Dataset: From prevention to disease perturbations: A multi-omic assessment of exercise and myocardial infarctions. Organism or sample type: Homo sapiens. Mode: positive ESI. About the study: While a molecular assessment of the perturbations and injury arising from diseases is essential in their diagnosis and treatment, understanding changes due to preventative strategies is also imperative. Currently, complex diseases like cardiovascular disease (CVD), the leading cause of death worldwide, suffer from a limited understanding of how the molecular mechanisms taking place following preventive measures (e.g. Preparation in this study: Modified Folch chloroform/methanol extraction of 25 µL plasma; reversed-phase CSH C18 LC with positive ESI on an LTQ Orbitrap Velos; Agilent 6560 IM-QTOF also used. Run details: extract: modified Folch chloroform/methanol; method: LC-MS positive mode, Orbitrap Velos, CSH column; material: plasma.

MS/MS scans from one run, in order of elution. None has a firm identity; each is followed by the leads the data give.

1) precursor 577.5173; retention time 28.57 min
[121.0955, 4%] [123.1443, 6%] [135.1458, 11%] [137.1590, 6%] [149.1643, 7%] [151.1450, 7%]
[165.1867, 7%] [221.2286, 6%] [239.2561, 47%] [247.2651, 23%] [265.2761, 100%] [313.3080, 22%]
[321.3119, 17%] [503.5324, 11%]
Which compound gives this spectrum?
Composition C37H69O4+; not identified further. A better scan would help confirm this.

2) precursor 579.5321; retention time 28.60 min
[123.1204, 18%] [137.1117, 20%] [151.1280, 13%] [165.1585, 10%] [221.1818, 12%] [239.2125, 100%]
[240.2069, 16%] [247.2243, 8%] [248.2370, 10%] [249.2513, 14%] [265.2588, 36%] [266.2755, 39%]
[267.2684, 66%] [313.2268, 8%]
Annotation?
Composition C37H71O4+; not identified further. A better scan would help confirm this.

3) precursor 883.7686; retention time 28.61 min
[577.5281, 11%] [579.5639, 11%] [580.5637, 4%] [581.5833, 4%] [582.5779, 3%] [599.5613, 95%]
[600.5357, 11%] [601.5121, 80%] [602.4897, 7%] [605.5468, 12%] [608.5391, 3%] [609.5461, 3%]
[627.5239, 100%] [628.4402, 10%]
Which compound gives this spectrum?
Composition C55H104NaO6+; not identified further. A better scan would help confirm this.

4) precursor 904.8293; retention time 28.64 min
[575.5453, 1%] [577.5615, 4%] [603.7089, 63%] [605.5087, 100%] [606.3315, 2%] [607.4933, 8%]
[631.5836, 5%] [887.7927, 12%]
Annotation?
Tentative composition C57H110NO6+. A better scan would help confirm this.

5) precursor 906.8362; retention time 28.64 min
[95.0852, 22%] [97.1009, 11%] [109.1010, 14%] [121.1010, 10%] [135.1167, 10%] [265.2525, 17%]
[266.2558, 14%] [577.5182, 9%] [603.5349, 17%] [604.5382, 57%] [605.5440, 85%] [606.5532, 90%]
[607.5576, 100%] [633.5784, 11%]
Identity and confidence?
Tentative composition C57H110NO6+. What was isolated is the M+2 isotope of that ion.

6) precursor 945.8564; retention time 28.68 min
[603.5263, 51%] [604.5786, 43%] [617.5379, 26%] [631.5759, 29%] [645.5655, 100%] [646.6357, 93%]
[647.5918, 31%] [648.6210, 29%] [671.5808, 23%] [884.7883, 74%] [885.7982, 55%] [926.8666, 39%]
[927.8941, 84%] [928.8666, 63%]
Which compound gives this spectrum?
Tentative composition C59H113N2O6+. Another ion of the same compound would help confirm this.

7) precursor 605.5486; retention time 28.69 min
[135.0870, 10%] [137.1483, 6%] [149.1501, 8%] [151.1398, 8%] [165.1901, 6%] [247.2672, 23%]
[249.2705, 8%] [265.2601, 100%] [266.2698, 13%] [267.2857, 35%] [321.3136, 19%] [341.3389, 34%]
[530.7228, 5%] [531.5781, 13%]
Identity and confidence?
Tentative composition C39H73O4+. A better scan would help confirm this.

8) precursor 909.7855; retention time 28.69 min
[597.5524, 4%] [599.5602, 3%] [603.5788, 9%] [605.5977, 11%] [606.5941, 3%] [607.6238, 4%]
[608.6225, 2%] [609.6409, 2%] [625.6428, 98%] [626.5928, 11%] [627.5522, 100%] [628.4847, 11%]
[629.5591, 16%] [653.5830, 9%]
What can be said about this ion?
Composition C57H106NaO6+; not identified further. A better scan would help confirm this.

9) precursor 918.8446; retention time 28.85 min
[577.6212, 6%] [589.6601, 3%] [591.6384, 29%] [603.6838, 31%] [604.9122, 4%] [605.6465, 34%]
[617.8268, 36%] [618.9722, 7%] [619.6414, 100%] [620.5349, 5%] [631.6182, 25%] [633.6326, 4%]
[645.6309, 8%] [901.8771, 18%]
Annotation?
Tentative composition C58H112NO6+.

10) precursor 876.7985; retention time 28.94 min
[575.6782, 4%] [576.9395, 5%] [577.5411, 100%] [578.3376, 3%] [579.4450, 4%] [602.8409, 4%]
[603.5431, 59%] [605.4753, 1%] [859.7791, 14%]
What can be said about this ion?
Tentative composition C55H106NO6+. (p = 0.82)

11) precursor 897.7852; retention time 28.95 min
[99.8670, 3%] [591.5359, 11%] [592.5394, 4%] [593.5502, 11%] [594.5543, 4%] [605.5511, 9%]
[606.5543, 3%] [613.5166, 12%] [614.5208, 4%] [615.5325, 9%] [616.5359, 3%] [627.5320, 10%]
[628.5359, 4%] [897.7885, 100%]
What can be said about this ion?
Ion C56H106NaO6+, likely [M+Na]+ of C56H106O6; structure open. Class: Glycerolipids. (p = 0.82).
Assigned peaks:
897.7885: precursor
627.5320: C39H72NaO4+
613.5166: C38H70NaO4+
605.5511: C39H73O4+
593.5502: C38H73O4+
591.5359: C38H71O4+

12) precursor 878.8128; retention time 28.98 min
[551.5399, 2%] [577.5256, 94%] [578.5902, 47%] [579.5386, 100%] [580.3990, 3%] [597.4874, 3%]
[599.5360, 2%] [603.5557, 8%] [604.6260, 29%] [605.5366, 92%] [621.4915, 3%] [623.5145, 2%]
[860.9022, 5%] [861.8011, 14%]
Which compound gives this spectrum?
Composition C55H108NO6+; not identified further.

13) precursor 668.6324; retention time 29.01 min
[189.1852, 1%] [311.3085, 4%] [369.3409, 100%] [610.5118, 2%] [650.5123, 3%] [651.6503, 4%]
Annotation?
Tentative composition C45H82NO2+.

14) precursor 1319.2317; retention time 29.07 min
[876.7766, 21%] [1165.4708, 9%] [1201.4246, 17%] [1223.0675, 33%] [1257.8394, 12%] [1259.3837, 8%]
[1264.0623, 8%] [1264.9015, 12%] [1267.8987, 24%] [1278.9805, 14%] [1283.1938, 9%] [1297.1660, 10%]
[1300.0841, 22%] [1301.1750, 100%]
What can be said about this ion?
Composition C90H160NO4+; not identified further. Another ion of the same compound would help confirm this.

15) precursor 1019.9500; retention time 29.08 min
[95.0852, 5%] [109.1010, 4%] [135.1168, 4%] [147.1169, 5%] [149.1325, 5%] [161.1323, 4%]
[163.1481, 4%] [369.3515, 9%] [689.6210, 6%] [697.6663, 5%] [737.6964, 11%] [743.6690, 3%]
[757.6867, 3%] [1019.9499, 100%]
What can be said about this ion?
Ion C72H123O2+, likely [M+H]+ of C72H122O2; structure open. A better scan would help confirm this. (p = 0.71).
Chance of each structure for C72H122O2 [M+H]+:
CC(C)CCCC(C)C1CCC2C3CC=C4CC(CCCCCCCCC=CCCCCCCCC(=O)OC5CCC6(C)C(=CCC7C6CCC6(C)C(C(C)CCCC(C)C)CCC76)C5)CCC4(C)C3CCC12C, p=25%
not listed, p=75%
Assigned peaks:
1019.9499: precursor
757.6867: C53H89O2+
743.6690: C52H87O2+
737.6964: C54H89+
697.6663: C51H85+
689.6210: C48H81O2+
369.3515: C27H45+
163.1481: C12H19+
161.1323: C12H17+
149.1325: C11H17+
147.1169: C11H15+
135.1168: C10H15+
109.1010: C8H13+
95.0852: C7H11+

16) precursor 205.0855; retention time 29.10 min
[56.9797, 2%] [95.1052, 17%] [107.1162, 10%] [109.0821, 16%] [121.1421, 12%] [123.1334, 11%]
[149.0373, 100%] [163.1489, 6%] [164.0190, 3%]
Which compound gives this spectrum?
Tentative composition C12H13O3+. A better scan would help confirm this.

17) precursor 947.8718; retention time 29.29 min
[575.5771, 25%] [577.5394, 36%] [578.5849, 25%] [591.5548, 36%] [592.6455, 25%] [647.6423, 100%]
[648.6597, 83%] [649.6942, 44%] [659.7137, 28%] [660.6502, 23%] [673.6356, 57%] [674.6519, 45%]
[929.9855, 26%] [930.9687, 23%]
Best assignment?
Tentative composition C59H115N2O6+. A better scan would help confirm this.

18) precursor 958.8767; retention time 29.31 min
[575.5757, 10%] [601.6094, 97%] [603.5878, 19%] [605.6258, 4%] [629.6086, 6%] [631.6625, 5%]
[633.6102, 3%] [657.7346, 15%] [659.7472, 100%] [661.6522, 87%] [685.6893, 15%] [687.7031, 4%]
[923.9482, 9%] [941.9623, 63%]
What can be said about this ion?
Composition C61H116NO6+; not identified further. A better scan would help confirm this.

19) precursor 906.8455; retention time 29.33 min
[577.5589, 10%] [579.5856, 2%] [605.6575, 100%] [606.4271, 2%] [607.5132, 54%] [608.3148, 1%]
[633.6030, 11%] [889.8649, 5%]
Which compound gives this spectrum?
Tentative composition C57H112NO6+. (p = 0.70).
Assigned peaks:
605.6575: C42H85O+

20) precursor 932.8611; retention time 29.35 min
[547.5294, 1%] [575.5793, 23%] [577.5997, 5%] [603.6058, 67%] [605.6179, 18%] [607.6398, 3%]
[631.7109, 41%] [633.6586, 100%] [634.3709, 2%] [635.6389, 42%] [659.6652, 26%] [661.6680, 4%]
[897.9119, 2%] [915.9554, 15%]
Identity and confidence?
Composition C59H114NO6+; not identified further. A better scan would help confirm this.

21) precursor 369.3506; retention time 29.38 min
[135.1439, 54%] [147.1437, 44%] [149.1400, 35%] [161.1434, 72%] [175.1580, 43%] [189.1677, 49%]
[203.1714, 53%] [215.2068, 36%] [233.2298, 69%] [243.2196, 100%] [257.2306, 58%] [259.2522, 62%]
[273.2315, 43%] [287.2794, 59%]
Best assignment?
Composition C27H45+; not identified further. A better scan would help confirm this. Much of the strong signal is not assigned to this ion.

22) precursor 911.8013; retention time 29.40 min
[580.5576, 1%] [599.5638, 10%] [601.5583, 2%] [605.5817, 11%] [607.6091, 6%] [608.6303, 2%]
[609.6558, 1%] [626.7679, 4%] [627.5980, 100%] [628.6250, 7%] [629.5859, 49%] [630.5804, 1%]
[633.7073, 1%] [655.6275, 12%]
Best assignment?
Composition C57H108NaO6+; not identified further. A better scan would help confirm this.

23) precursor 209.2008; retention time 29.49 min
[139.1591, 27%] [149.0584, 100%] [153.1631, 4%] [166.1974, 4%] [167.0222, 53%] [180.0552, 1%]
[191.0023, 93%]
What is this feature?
Composition C13H25N2+; not identified further. A better scan would help confirm this. Much of the strong signal is not assigned to this ion.

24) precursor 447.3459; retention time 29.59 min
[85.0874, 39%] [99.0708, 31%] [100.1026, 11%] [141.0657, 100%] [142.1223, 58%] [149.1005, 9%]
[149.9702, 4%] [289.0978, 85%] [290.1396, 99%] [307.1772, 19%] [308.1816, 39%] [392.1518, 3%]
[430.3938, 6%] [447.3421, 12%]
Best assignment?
Tentative composition C28H47O4+. A better scan would help confirm this. Much of the strong signal is not assigned to this ion.

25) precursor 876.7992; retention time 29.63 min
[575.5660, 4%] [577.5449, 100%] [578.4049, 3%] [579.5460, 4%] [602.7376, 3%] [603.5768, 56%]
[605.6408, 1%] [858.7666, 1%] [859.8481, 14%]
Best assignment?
Composition C55H106NO6+; not identified further. A better scan would help confirm this.

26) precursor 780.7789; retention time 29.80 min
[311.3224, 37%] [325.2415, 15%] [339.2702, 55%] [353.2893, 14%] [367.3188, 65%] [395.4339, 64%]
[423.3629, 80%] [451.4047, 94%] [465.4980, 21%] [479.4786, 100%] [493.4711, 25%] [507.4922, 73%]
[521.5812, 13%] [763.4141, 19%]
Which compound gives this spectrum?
Tentative composition C50H102NO4+.

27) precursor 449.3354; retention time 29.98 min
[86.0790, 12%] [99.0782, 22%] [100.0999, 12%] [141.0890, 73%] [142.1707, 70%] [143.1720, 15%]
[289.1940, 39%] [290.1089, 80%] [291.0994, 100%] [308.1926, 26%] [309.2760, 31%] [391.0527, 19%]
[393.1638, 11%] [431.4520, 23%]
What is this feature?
Tentative composition C26H45N2O4+. A better scan would help confirm this. Much of the strong signal is not assigned to this ion.

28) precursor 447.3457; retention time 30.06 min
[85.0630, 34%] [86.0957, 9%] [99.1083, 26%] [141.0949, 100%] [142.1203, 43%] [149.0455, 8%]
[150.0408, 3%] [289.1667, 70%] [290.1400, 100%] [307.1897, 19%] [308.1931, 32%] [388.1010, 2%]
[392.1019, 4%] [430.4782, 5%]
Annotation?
Tentative composition C28H47O4+. A better scan would help confirm this. Much of the strong signal is not assigned to this ion.

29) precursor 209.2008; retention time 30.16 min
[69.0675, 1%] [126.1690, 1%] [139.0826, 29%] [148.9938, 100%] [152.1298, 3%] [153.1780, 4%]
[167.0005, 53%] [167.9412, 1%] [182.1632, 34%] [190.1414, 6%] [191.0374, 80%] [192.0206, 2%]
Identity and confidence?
Composition C13H25N2+; not identified further. A better scan would help confirm this. Much of the strong signal is not assigned to this ion.
